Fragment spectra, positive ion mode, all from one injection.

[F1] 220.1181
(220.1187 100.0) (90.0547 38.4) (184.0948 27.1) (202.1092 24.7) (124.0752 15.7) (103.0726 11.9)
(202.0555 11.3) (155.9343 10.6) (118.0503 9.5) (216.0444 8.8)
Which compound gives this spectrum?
Tentatively pantothenic acid, CC(C)(CO)C(O)C(=O)NCCC(=O)O (C9H17NO5, [M+H]+). Retention 33 s.

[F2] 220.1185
(220.1179 100.0)[precursor] (90.0538 41.5)[C3H8NO2+] (202.1087 14.9)[C9H16NO4+ loss of H2O] (184.0965 14.3)[C9H14NO3+ loss of 2 H2O] (116.0339 8.7)[C4H6NO3+] (132.0972 8.6)
(98.0221 6.9) (143.9683 5.2) (100.0378 5.0) (124.0730 5.0)
Identity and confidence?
Tentatively pantothenic acid, CC(C)(CO)C(O)C(=O)NCCC(=O)O (C9H17NO5, [M+H]+). Confidence 0.56. Retention 34 s.
Ranked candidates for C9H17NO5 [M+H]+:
  pantothenic acid, CC(C)(CO)C(O)C(=O)NCCC(=O)O: 0.56
  not listed: 0.44

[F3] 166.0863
(120.0813 100.0)[C8H10N+ phenylalanine immonium] (166.0858 30.3)[precursor] (84.9591 13.5) (143.9985 9.2) (102.9742 3.9) (131.0470 3.8)
(107.0538 2.9) (162.0076 2.8) (121.0832 2.7) (124.0851 2.5)
What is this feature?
[M+H]+ of C9H11NO2, probably Phenylalanine, NC(Cc1ccccc1)C(=O)O. A better scan would help confirm this. Confidence 0.82. Retention 34 s.
Ranked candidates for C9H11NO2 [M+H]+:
  Phenylalanine, NC(Cc1ccccc1)C(=O)O: 0.82
  not listed: 0.18

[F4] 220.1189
(220.1182 100.0)[precursor] (90.0549 36.6)[C3H8NO2+] (202.1069 20.2)[C9H16NO4+ loss of H2O] (184.0967 7.7)[C9H14NO3+ loss of 2 H2O] (173.1293 6.8) (132.1016 6.1)[C6H14NO2+ loss of C3H4O3]
(103.0771 5.1) (142.0882 5.0) (116.0363 4.4) (95.0500 2.5)[C6H7O+]
What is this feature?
[M+H]+ of C9H17NO5, probably pantothenic acid, CC(C)(CO)C(O)C(=O)NCCC(=O)O. Likely class: Organooxygen compounds. Confidence 0.88. Retention 34 s.
Ranked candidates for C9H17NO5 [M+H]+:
  pantothenic acid, CC(C)(CO)C(O)C(=O)NCCC(=O)O: 0.88
  not listed: 0.12

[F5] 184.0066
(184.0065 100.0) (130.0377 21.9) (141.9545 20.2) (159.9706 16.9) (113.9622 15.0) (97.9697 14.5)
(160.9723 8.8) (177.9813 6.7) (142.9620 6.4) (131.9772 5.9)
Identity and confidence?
Best ion formula, uncertain: C7H6NO3S+. The call may need more than this one scan. Retention 41 s.

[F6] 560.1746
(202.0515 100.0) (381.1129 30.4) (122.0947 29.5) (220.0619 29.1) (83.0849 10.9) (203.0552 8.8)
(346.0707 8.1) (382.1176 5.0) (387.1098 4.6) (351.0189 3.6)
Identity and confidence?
Ranked ion formulas (unconfirmed): C25H31NNaO12+ (score 0.16, explains 94%). By mass alone: 83.0849 C6H11+. Retention 45 s.

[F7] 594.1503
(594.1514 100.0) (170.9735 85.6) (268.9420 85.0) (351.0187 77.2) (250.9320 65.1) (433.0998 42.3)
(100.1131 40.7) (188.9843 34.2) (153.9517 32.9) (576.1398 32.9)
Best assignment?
Neutral losses: H2O to 576.1398. By mass alone: 100.1131 C6H14N+. Retention 52 s.

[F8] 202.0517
(122.0945 100.0)[C6H13NNa+ loss of SO3] (202.0526 29.1)[precursor] (140.1058 16.9) (119.9711 12.8) (123.0979 4.9) (137.9771 2.5)
(179.1269 2.4) (95.0853 2.2)
Best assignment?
[M+Na]+ of C6H13NO3S, probably Cyclamate, O=S(=O)(O)NC1CCCCC1. Likely class: Organic sulfuric acids and derivatives. A better scan would help confirm this. Confidence 0.72. Retention 52 s.
Ranked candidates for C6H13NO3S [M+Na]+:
  Cyclamate, O=S(=O)(O)NC1CCCCC1: 0.72
  not listed: 0.28

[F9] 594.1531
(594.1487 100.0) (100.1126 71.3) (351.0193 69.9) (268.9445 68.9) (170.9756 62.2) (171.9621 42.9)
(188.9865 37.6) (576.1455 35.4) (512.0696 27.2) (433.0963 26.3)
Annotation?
Neutral losses: H2O to 576.1455. By mass alone: 100.1126 C6H14N+. Retention 52 s.

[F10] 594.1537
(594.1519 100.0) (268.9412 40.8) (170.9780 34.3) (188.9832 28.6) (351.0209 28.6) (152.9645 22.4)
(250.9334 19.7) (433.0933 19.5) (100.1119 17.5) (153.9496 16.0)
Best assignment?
By mass alone: 100.1119 C6H14N+. Retention 53 s.

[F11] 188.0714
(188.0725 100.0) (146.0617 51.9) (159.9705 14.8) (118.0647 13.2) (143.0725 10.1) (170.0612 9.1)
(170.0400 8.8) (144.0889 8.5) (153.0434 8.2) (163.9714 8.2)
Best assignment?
Neutral losses: H2O to 170.0612, C2H2O to 146.0617. Retention 56 s.

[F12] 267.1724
(267.1695 100.0)[precursor] (137.0601 58.9)[C8H9O2+] (250.1423 47.5)[C14H20NO3+ loss of NH3] (179.0665 18.1) (251.1443 16.5) (83.0875 10.7)
(157.9429 6.3) (195.1250 5.5) (251.0153 5.3) (249.2115 4.9)
What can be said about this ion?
C14H23N2O3+; most likely C14H22N2O3 as [M+H]+. No structure assigned. A better scan would help confirm this. Confidence 0.82. Retention 58 s.
Ranked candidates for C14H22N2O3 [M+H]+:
  COc1cc(CCC(=O)NCCCCN)ccc1O: 0.12
  N-(5-aminopentyl)-3-(3,4-dihydroxyphenyl)propanamide, NCCCCCNC(=O)CCc1ccc(O)c(O)c1: 0.03
  not listed: 0.85

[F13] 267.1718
(267.1716 100.0)[precursor] (250.1430 52.6)[C14H20NO3+ loss of NH3] (137.0609 51.1)[C8H9O2+] (112.0886 5.5) (251.1499 5.1) (138.0621 4.0)
(83.0847 3.9)[C6H11+] (219.9547 3.9) (178.0761 2.9) (225.1776 2.9)
What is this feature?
Best ion formula, uncertain: C14H23N2O3+. Confidence 0.55. Retention 59 s.
Ranked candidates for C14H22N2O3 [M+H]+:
  COc1cc(CCC(=O)NCCCCN)ccc1O: 0.19
  not listed: 0.81

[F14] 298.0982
(136.0620 100.0)[C5H6N5+] (298.0963 23.4)[precursor] (272.0435 10.6) (137.0636 10.0) (290.0628 7.9) (295.0709 7.6)
(75.0244 4.2) (119.0339 3.8) (145.0321 3.6) (83.0808 3.4)
What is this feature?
Tentatively 5'-methylthioadenosine, CSCC1OC(n2cnc3c(N)ncnc32)C(O)C1O or a related isomer (C11H15N5O3S, [M+H]+). Confidence 0.56. Retention 63 s.
Ranked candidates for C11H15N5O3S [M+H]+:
  5'-methylthioadenosine, CSCC1OC(n2cnc3c(N)ncnc32)C(O)C1O: 0.26
  CSC1C(O)C(CO)OC1n1cnc2c(N)ncnc21: 0.07
  CC1(n2cnc3c(N)ncnc32)OC(CO)C(O)C1S: 0.04
  2-(6-aminopurin-9-yl)-5-(2-sulfanylethyl)oxolane-3,4-diol, Nc1ncnc2c1ncn2C1OC(CCS)C(O)C1O: 0.04
  2-(6-aminopurin-9-yl)-5-(1-sulfanylethyl)oxolane-3,4-diol, CC(S)C1OC(n2cnc3c(N)ncnc32)C(O)C1O: 0.03
  not listed: 0.56

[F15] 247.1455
(188.0720 100.0)[C11H10NO2+ loss of C3H9N] (146.0572 20.9) (118.0653 17.2)[C8H8N+] (247.1426 16.1)[precursor] (189.0741 10.5) (170.0561 9.1)
(148.9919 8.8) (201.0308 8.8) (163.1141 8.4) (173.0011 7.7)
Annotation?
Best ion formula, uncertain: C14H19N2O2+. Confidence 0.84. Retention 82 s.

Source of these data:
Organism or sample type: Homo sapiens
Acquired on: impact
Method: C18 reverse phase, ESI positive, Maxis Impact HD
Time: day 2
Extract: ethanol-water (9:1)
Material: feces
Clinical group: healthy
Study: Malawi Legume Study
Accession: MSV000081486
